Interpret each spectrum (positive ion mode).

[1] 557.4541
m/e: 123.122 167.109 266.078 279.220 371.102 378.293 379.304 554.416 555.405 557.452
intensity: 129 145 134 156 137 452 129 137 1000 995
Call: Ion formula probably C36H61O4+. This scan alone may not settle the call. Some main peaks are unassigned, so the spectrum may be mixed. Retention time: 638 s.

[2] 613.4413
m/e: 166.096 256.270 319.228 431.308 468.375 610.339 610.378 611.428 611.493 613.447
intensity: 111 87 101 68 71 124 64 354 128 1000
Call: Ion formula probably C38H61O6+. This scan alone may not settle the call. Retention time: 638 s.

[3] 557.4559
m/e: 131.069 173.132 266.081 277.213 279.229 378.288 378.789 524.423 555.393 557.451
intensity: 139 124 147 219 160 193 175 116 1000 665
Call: Ion formula probably C36H61O4+. This scan alone may not settle the call. Retention time: 639 s.

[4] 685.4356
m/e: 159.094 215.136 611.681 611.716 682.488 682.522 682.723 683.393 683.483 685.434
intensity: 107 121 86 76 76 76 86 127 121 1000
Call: Ion formula probably C42H63NaO4P+. Another ion of the same compound would help confirm this. Retention time: 640 s.

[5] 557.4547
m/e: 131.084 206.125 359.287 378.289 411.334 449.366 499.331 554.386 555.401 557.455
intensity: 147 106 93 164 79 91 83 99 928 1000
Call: Ion formula probably C36H61O4+. This scan alone may not settle the call. Retention time: 642 s.

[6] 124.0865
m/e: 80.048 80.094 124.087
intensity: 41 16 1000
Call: C6H10N3+; most likely C6H9N3 as [M+H]+. No structure assigned. This scan alone may not settle the call. Retention time: 644 s.
Ranked candidates for C6H9N3 [M+H]+: 4-methylpyridine-2,3-diamine, Cc1ccnc(N)c1N: 7%; 2,3,3a,7a-tetrahydro-1H-pyrazolo[4,3-b]pyridine, C1=CC2NNCC2N=C1: 3%; none of these: 90%

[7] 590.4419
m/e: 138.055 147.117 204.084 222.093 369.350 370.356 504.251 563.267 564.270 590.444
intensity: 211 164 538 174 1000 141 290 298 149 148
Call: [M+H]+ of C35H59NO6; best candidate, uncertain: CC(=O)NC1C(OC2CCC3(C)C(=CCC4C3CCC3(C)C(C(C)CCCC(C)C)CCC43)C2)OC(CO)C(O)C1O. This scan alone may not settle the call. Retention time: 646 s.
Ranked candidates for C35H59NO6 [M+H]+: CC(=O)NC1C(OC2CCC3(C)C(=CCC4C3CCC3(C)C(C(C)CCCC(C)C)CCC43)C2)OC(CO)C(O)C1O: 65%; none of these: 35%

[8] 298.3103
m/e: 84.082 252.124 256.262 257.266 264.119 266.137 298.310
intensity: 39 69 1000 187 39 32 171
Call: C19H40NO+; most likely C19H39NO as [M+H]+. No structure assigned. Class: Fatty Acyls. This scan alone may not settle the call. Retention time: 646 s.
Ranked candidates for C19H39NO [M+H]+: Palmitoylisopropylamide, CCCCCCCCCCCCCCCC(=O)NC(C)C: 30%; Hexadecanoic acid propylamide, CCCCCCCCCCCCCCCC(=O)NCCC: 3%; none of these: 67%

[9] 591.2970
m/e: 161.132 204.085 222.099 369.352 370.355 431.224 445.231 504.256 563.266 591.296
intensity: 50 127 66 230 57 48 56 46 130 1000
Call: Losses from the precursor: C2H4 to 563.266. By mass alone: 161.132 C12H17+. Retention time: 648 s.

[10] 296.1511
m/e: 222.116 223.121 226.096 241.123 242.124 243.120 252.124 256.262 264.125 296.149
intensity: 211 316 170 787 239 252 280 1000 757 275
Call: Losses from the precursor: CH4O to 264.125. Retention time: 648 s.

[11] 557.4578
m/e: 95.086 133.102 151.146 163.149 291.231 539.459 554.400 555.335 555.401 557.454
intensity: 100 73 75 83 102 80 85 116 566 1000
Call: Ion formula probably C36H61O4+. This scan alone may not settle the call. Retention time: 648 s.

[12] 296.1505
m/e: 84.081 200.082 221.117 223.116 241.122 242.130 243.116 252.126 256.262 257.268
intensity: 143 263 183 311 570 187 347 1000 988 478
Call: Ion formula probably C15H22NO5+. The call may need more than this one scan. Some main peaks are unassigned, so the spectrum may be mixed. Retention time: 649 s.

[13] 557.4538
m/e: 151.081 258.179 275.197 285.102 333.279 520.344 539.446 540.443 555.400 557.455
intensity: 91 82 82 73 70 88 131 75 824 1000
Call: Ion formula probably C36H61O4+. This scan alone may not settle the call. Retention time: 649 s.

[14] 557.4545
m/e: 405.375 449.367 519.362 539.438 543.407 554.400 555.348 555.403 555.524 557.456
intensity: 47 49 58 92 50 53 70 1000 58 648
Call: Ion formula probably C36H61O4+. This scan alone may not settle the call. Retention time: 650 s.

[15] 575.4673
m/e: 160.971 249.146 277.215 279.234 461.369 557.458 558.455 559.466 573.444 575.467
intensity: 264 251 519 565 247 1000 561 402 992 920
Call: Ion formula probably C36H63O5+. This scan alone may not settle the call. Retention time: 651 s.

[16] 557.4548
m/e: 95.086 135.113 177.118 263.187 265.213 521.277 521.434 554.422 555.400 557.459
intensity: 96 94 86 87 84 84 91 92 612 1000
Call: Losses from the precursor: 2 H2O to 521.434. By mass alone: 95.086 C7H11+. Retention time: 652 s.

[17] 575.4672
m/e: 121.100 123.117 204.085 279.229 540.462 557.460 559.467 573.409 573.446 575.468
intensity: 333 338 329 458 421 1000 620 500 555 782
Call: Ion formula probably C36H63O5+. This scan alone may not settle the call. Retention time: 652 s.

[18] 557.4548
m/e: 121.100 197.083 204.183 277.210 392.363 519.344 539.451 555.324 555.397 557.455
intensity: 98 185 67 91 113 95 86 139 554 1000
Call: Ion formula probably C36H61O4+. This scan alone may not settle the call. Retention time: 654 s.

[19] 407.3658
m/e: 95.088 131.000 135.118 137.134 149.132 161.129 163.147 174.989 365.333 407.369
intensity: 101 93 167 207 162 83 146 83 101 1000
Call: The ion is C30H47+. This scan alone may not settle the call. Retention time: 654 s.

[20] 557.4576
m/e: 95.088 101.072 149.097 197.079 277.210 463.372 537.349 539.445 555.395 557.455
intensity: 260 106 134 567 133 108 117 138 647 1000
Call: Ion formula probably C36H61O4+. This scan alone may not settle the call. Retention time: 654 s.

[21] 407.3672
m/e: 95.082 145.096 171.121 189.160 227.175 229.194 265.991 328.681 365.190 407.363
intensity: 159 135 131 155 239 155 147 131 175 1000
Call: The ion is C30H47+. This scan alone may not settle the call. Some main peaks are unassigned, so the spectrum may be mixed. Retention time: 655 s.

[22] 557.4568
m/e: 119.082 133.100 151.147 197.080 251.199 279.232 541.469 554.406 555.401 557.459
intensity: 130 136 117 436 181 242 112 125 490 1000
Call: By mass alone: 133.100 C10H13+. Retention time: 661 s.

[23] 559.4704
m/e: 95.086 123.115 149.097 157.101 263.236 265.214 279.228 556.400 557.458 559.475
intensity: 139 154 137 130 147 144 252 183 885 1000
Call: By mass alone: 157.101 C12H13+, 95.086 C7H11+. Retention time: 662 s.

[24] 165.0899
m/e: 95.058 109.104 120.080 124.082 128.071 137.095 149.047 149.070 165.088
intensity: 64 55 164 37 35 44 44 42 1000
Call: Losses from the precursor: CO to 137.095. By mass alone: 120.080 C8H10N+. Retention time: 663 s.

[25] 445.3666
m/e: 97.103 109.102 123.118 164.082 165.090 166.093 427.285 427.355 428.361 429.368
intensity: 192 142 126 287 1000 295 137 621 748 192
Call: Ion formula probably C29H49O3+. Retention time: 663 s.

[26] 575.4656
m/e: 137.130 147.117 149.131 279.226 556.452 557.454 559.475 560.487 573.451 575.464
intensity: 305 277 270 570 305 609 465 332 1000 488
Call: Ion formula probably C36H63O5+. Retention time: 663 s.

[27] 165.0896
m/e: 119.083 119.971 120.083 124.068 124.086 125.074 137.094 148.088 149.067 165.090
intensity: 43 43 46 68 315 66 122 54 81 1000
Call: C10H13O2+; most likely C10H12O2 as [M+H]+. No structure assigned. Retention time: 664 s.

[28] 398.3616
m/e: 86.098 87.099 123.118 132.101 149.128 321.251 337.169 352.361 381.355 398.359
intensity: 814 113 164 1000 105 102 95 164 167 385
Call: Tentatively 4-methyl-2-(octadecanoylamino)pentanoic acid, CCCCCCCCCCCCCCCCCC(=O)NC(CC(C)C)C(=O)O or a related isomer (C24H47NO3, [M+H]+). This scan alone may not settle the call. Retention time: 665 s.
Ranked candidates for C24H47NO3 [M+H]+: 4-methyl-2-(octadecanoylamino)pentanoic acid, CCCCCCCCCCCCCCCCCC(=O)NC(CC(C)C)C(=O)O: 32%; 2-(octadecanoylamino)hexanoic acid, CCCCCCCCCCCCCCCCCC(=O)NC(CCCC)C(=O)O: 5%; none of these: 63%

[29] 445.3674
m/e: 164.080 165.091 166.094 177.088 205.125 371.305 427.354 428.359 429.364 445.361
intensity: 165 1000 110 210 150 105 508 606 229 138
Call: Ion formula probably C29H49O3+. This scan alone may not settle the call. Retention time: 665 s.

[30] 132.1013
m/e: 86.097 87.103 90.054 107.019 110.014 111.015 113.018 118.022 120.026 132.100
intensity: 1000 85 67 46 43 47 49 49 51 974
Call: Tentatively Leucine, CC(C)CC(N)C(=O)O or a related isomer (C6H13NO2, [M+H]+). Class: Carboxylic acids and derivatives. Retention time: 666 s.
Ranked candidates for C6H13NO2 [M+H]+: Leucine, CC(C)CC(N)C(=O)O: 69%; Isoleucine, CCC(C)C(N)C(=O)O: 5%; none of these: 26%

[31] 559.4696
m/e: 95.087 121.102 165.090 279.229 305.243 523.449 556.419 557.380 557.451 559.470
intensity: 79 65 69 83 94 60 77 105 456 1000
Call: Ion formula probably C36H63O4+. Retention time: 668 s.

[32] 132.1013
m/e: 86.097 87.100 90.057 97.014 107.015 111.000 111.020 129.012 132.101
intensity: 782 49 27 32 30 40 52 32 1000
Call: Tentatively Leucine, CC(C)CC(N)C(=O)O or a related isomer (C6H13NO2, [M+H]+). Class: Carboxylic acids and derivatives. This scan alone may not settle the call. Retention time: 668 s.
Ranked candidates for C6H13NO2 [M+H]+: Leucine, CC(C)CC(N)C(=O)O: 67%; Isoleucine, CCC(C)C(N)C(=O)O: 4%; none of these: 29%

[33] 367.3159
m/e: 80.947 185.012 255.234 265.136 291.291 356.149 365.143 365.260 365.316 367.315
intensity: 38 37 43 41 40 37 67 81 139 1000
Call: Ion formula probably C21H44NaO3+. This scan alone may not settle the call. Retention time: 669 s.

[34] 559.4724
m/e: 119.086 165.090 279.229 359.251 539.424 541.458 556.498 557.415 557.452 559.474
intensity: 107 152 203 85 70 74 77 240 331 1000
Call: Ion formula probably C36H63O4+. This scan alone may not settle the call. Retention time: 669 s.

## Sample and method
Organism or sample type: Mus musculus
Mass spectrometer: maXis
This injection: treatment: high-fat diet; antibiotics: none; strain: C57Bl/6; time: 5 months; material: feces; method: reverse phase C18, ESI positive, maXis Impact HD; extract: ethanol-water (9:1); health: FVB, NASH driven HCC
Title: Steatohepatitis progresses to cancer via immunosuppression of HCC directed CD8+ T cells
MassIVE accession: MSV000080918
